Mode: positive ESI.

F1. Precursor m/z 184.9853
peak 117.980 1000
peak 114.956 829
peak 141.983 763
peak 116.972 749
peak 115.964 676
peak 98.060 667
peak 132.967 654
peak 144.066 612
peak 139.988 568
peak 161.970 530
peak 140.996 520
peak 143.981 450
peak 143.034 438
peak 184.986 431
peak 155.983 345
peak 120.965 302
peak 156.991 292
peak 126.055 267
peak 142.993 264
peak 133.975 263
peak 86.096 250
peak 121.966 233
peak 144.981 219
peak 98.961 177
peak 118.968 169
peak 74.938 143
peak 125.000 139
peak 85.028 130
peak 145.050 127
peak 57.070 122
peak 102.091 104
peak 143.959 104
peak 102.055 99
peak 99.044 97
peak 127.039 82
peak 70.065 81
Likely inorganic or metal-containing ion. This scan alone may not settle the call. Confidence 0.78. RT = 7.8 min

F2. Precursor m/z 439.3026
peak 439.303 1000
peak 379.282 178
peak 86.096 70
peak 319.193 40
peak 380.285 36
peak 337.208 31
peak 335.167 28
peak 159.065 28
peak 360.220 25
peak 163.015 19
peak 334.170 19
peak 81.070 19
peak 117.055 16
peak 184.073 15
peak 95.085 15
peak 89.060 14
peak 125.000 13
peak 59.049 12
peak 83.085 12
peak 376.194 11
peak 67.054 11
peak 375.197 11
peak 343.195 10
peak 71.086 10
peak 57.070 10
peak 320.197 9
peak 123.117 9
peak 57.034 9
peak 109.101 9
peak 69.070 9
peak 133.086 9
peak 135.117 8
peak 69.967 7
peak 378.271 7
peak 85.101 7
Mass differences fit C2H4O2 to 379.282. By mass alone: 159.065 C7H11O4+, 86.096 C5H12N+, 81.070 C6H9+. Formula: undetermined. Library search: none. RT = 7.7 min

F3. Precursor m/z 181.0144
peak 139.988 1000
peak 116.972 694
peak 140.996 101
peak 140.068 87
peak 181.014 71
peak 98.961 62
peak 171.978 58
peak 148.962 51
Likely inorganic or metal-containing ion. Confidence 0.80. RT = 7.8 min

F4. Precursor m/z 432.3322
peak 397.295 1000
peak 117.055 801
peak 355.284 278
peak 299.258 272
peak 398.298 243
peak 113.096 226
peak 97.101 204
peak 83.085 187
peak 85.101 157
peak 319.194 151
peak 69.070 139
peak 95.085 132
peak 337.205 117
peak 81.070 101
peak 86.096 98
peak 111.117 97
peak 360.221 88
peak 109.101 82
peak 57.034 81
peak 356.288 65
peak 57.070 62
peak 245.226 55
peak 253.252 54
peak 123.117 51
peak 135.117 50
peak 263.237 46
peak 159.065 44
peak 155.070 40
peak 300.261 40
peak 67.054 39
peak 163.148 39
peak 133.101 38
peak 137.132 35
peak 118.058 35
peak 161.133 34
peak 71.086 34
Mass differences fit H2O + NH3 to 397.295. Ion formula probably C23H46NO6+. RT = 7.8 min

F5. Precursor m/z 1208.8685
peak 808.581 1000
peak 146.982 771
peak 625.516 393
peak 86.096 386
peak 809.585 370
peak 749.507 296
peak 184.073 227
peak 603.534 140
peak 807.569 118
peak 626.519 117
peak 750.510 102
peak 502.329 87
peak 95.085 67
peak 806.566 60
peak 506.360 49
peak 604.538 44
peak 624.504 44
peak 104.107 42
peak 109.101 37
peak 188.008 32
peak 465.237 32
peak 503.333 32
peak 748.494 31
By mass alone: 95.085 C7H11+, 86.096 C5H12N+. Formula: undetermined. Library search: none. RT = 7.8 min

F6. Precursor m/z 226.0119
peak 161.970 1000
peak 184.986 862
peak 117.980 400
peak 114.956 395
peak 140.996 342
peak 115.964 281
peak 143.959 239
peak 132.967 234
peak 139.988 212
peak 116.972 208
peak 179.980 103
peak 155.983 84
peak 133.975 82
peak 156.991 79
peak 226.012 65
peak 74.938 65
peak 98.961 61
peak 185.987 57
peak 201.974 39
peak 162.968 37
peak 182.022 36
Likely inorganic or metal-containing ion. Confidence 0.80. RT = 7.7 min

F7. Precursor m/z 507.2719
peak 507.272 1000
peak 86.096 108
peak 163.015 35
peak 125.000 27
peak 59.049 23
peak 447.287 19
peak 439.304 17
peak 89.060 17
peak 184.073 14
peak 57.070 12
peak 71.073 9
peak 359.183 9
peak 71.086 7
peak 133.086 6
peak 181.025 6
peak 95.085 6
By mass alone: 89.060 C4H9O2+, 86.096 C5H12N+, 59.049 C3H7O+. Formula: undetermined. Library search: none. RT = 7.8 min

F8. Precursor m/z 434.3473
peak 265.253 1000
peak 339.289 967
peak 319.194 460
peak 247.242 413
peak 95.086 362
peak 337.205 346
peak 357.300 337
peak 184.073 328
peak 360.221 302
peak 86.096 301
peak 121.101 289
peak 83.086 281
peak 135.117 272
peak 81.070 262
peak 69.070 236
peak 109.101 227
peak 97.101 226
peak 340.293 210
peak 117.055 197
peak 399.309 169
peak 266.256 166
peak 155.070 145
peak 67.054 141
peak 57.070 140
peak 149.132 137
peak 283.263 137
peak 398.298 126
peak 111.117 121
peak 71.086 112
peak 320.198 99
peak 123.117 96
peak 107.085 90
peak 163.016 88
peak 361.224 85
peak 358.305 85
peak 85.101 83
Mass differences fit H2O + NH3 to 399.309. By mass alone: 121.101 C9H13+, 95.086 C7H11+, 86.096 C5H12N+. Formula: undetermined. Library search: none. RT = 7.8 min

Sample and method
Source: Baboon
Acquired on: Q Exactive
Study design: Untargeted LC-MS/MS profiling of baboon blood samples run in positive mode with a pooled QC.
Preparation in this study: Polar C18 column, positive polarity, Q Exactive Plus, data-dependent MS2.
This injection: material: blood; method: Polar C18, positive polarity, Q Exactive Plus, ddMS2
Study: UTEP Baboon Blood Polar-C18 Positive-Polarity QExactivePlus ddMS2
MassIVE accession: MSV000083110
